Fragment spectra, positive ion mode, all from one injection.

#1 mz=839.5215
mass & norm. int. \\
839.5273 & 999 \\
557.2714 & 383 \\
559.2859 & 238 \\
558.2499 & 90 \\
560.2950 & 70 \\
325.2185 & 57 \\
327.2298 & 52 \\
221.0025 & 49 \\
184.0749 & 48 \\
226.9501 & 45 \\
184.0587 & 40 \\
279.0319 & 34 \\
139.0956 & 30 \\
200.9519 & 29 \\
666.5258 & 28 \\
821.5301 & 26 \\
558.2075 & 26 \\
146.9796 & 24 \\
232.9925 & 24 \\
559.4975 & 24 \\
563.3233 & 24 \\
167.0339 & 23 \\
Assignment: Tentative composition C44H81KO10P+. This ion alone may not settle the call. Retention time: 9.1 min.

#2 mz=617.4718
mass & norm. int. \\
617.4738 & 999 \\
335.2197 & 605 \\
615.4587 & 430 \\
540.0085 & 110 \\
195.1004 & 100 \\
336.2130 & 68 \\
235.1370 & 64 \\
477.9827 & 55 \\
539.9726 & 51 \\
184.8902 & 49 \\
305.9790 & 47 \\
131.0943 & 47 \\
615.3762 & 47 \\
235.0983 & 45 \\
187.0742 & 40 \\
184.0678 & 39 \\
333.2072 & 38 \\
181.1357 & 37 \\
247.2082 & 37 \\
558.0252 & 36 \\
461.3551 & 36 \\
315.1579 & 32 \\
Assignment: Likely formula C36H66O6 ([M+Na]+, ion C36H66NaO6+). Likely class: Fatty Acyls. A better scan would help confirm this. Retention time: 8.4 min.
Assigned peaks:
  617.4738 C36H66NaO6+ (precursor)
  461.3551 C27H50NaO4+
  333.2072 C20H29O4+
  235.0983 C13H15O4+

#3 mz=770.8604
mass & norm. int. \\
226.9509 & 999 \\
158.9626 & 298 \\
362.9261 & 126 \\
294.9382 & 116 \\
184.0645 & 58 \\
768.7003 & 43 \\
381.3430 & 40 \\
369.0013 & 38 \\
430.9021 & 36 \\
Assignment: Probably not a sample metabolite as such: salt cluster ion, C11H7O18F6Na10+. Retention time: 12.0 min.

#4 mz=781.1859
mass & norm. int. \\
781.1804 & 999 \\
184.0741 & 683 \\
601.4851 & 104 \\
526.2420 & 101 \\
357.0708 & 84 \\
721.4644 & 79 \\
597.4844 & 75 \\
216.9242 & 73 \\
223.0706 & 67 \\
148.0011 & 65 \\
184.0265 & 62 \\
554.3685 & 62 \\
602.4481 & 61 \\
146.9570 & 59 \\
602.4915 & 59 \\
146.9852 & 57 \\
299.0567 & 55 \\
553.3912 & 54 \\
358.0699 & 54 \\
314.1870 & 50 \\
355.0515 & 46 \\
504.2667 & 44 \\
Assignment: Likely siloxane background ion. A better scan would help confirm this. Retention time: 8.9 min.

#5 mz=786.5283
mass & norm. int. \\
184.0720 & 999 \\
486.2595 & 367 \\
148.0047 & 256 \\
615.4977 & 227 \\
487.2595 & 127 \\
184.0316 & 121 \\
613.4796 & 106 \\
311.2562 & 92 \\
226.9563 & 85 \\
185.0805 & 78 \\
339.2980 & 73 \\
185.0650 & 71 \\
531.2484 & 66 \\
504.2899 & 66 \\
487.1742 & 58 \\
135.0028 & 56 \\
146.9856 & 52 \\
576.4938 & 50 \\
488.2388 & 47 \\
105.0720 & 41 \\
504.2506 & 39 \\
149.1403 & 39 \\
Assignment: Tentative composition C42H77NO10P+. Retention time: 9.1 min.
Assigned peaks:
  615.4977 C39H67O5+
  504.2899 C21H47NO10P+
  488.2388 C23H39NO8P+
  486.2595 C24H41NO7P+
  311.2562 C19H35O3+
  226.9563 C4H4O9P+
  185.0805 C9H13O4+
  185.0650 C5H13O7+

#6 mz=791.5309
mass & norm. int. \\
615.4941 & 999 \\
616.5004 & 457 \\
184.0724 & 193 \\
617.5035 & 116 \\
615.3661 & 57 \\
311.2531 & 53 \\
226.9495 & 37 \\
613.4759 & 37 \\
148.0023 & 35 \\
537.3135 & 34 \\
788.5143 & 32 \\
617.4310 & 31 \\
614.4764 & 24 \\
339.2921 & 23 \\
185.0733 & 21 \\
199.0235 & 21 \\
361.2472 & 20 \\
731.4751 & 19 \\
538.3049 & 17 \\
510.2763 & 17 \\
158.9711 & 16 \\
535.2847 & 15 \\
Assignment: Tentative composition C45H77NO8P+. Retention time: 9.1 min.

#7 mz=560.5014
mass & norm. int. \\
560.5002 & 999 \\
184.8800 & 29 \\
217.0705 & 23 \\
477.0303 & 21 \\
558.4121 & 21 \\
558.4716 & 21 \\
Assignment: Tentative composition C36H66NO3+. A better scan would help confirm this. Retention time: 9.4 min.

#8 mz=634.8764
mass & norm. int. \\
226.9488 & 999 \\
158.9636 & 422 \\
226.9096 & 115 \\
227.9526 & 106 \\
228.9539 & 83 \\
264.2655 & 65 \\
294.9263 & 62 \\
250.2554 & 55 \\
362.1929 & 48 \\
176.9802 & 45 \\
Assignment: Likely inorganic or metal-containing ion. Retention time: 11.0 min.

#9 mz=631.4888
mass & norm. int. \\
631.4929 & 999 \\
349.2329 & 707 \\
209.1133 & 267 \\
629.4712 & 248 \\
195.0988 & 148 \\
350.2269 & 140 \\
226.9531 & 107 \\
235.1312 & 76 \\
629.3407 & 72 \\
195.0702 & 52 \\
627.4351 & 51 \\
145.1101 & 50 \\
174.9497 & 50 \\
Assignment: Likely formula C37H68O6 ([M+Na]+, ion C37H68NaO6+). A better scan would help confirm this. Retention time: 8.9 min.
Assigned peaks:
  631.4929 C37H68NaO6+ (precursor)
  349.2329 C19H34NaO4+
  209.1133 C10H18NaO3+
  195.0988 C9H16NaO3+

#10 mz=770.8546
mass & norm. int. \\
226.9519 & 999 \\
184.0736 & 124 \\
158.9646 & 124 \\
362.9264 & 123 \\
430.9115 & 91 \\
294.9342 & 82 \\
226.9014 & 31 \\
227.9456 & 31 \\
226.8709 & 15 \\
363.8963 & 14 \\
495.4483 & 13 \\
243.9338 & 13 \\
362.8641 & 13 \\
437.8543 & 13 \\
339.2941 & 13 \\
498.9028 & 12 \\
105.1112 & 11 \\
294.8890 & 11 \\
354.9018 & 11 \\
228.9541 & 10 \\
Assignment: Probably not a sample metabolite as such: salt cluster ion, C11H7O18F6Na10+. Retention time: 12.2 min.

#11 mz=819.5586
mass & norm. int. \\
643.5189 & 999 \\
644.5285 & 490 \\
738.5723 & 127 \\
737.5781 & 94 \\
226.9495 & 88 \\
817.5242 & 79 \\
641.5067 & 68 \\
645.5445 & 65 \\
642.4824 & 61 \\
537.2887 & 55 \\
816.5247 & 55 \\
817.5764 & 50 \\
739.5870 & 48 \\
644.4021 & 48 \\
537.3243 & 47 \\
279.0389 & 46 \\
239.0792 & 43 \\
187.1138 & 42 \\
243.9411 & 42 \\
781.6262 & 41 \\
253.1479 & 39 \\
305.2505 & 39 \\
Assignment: Tentative composition C46H80N2O8P+. This ion alone may not settle the call. Retention time: 9.5 min.
Assigned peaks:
  537.3243 C25H50N2O8P+

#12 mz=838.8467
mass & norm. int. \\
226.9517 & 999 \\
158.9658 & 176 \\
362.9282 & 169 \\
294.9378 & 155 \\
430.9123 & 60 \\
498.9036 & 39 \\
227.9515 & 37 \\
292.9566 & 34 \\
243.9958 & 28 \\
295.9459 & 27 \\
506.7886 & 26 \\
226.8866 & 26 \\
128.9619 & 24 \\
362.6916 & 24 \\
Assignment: Probably not a sample metabolite as such: salt cluster ion, C12H8O20F6Na11+. Retention time: 12.1 min.

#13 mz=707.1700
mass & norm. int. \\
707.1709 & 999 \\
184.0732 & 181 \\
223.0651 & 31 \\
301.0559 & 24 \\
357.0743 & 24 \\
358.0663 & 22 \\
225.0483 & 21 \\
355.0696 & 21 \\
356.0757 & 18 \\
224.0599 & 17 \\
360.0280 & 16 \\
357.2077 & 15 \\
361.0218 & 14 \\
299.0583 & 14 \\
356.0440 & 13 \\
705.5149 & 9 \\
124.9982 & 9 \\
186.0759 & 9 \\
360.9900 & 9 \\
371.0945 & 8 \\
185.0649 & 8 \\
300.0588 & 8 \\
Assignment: Likely siloxane background ion. A better scan would help confirm this. Retention time: 8.5 min.

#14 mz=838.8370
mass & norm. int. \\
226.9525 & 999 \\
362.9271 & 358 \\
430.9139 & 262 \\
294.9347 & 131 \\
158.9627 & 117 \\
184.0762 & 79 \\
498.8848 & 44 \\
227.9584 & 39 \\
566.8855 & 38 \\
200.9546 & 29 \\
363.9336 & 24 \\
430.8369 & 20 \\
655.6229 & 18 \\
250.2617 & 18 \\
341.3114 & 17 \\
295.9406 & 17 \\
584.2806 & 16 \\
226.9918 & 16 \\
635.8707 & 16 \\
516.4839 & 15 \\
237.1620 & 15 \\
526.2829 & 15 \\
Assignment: Probably not a sample metabolite as such: salt cluster ion, C12H8O20F6Na11+. Retention time: 12.3 min.

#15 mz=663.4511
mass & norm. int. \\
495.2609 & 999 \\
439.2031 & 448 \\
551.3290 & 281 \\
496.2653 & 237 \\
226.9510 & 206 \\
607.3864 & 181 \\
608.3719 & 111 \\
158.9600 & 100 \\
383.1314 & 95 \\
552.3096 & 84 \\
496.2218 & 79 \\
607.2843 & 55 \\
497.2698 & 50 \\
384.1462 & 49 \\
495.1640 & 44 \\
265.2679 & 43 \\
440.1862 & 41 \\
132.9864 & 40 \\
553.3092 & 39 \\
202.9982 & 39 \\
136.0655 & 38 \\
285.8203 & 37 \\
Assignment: [M+H]+ of C42H63O4P, probably Tris(2,4-di-tert-butylphenyl)phosphate, CC(C)(C)c1ccc(OP(=O)(Oc2ccc(C(C)(C)C)cc2C(C)(C)C)Oc2ccc(C(C)(C)C)cc2C(C)(C)C)c(C(C)(C)C)c1. Retention time: 9.8 min.
Structure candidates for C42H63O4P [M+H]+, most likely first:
  Tris(2,4-di-tert-butylphenyl)phosphate, CC(C)(C)c1ccc(OP(=O)(Oc2ccc(C(C)(C)C)cc2C(C)(C)C)Oc2ccc(C(C)(C)C)cc2C(C)(C)C)c(C(C)(C)C)c1 (79%)
  none of these (21%)
Assigned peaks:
  607.3864 C38H56O4P+
  551.3290 C34H48O4P+
  495.2609 C30H40O4P+
  439.2031 C26H32O4P+

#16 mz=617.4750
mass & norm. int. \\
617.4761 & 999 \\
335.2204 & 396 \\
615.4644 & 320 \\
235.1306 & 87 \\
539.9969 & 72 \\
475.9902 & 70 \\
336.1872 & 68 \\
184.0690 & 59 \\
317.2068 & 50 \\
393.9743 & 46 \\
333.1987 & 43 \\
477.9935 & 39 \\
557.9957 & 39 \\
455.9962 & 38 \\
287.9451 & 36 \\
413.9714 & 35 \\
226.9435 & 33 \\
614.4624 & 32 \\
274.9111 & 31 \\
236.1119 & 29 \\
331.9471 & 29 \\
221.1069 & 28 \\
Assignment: The ion is C36H66NaO6+. A better scan would help confirm this. Retention time: 8.4 min.

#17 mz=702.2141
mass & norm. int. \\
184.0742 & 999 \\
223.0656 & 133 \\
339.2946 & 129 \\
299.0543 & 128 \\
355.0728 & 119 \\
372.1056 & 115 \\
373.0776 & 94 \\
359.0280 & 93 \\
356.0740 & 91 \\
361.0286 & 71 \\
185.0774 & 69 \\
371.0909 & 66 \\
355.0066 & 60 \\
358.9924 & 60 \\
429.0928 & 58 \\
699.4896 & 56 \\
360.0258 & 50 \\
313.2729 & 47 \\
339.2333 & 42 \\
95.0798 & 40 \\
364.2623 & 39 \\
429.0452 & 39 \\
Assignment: Likely siloxane background ion. A better scan would help confirm this. Retention time: 8.6 min.

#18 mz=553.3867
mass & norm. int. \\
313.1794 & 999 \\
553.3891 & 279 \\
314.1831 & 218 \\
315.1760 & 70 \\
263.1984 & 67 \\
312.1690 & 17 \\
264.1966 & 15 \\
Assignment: Likely formula C30H58O5S ([M+Na]+, ion C30H58NaO5S+). Retention time: 8.8 min.
Structure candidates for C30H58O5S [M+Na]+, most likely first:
  Didodecyl 3,3'-sulphinylbispropionate, CCCCCCCCCCCCOC(=O)CC[S+]([O-])CCC(=O)OCCCCCCCCCCCC (37%)
  none of these (63%)
Assigned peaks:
  313.1794 C15H30NaO3S+

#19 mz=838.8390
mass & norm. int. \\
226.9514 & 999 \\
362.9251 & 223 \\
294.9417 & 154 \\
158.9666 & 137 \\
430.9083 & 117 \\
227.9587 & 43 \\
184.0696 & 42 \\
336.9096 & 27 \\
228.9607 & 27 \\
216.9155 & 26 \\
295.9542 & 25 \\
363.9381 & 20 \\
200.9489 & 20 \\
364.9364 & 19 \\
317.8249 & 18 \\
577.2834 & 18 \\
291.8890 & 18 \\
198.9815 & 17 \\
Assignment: Probably not a sample metabolite as such: salt cluster ion, C12H8O20F6Na11+. Retention time: 12.2 min.

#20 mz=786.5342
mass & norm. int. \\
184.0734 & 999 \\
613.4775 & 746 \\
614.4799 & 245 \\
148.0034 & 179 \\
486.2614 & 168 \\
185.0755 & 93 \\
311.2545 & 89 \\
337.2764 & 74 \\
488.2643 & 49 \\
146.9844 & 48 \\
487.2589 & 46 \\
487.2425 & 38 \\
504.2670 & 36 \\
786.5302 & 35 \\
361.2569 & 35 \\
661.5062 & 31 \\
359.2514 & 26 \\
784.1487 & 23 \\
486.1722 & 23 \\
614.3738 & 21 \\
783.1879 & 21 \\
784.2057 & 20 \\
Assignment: A weak lead: PC 34:4;O2, C42H76NO10P, [M+H]+. A better scan would help confirm this. Retention time: 8.8 min.
Assigned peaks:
  786.5302 C42H77NO10P+ (precursor)
  486.2614 C24H41NO7P+
  146.9844 C4H4O4P+

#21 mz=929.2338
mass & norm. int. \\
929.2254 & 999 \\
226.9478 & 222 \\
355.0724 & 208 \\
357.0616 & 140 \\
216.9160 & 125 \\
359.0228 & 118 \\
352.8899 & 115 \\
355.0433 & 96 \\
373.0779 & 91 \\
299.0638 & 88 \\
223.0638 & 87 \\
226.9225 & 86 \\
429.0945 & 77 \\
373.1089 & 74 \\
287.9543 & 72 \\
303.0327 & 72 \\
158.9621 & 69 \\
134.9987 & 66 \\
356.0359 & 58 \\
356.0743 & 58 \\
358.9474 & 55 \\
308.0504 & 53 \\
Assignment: Likely siloxane background ion. A better scan would help confirm this. Retention time: 9.7 min.

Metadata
Source given for the study: animalia
Instrument: maXis
Preparation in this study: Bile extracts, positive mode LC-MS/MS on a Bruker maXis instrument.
Method: positive mode LC-MS/MS, maXis
Material: bile
Dataset: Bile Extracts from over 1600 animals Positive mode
